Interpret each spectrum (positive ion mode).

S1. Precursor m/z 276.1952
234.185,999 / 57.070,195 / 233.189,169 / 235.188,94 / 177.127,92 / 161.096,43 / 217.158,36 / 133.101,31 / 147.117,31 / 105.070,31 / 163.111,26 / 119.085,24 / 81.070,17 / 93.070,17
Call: Low-mass fragments fit 57.070 C4H9+. Retention time: 3.9 min.

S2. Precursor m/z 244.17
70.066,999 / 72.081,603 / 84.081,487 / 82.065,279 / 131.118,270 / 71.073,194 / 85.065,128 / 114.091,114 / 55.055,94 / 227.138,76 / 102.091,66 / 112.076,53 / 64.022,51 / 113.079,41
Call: Low-mass fragments fit 112.076 C6H10NO+, 85.065 C5H9O+, 84.081 C5H10N+, 82.065 C5H8N+, 72.081 C4H10N+, 70.066 C4H8N+, 55.055 C4H7+. Retention time: 3.9 min.

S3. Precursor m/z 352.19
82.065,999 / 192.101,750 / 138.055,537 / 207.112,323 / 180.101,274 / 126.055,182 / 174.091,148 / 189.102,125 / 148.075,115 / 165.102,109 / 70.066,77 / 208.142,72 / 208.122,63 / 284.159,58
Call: Low-mass fragments fit 82.065 C5H8N+, 70.066 C4H8N+. Retention time: 3.9 min.

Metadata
Sample origin: Euphorbiaceae
Instrument: Q-Exactive Plus
Preparation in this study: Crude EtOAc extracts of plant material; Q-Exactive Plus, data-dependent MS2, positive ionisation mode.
Sample: setting: New Caledonia; method: Q-Exactive Plus, ddMS2, positive mode; material: plant crude extract; extract: ethyl acetate
Title: New Caledonian Euphorbiaceae part1
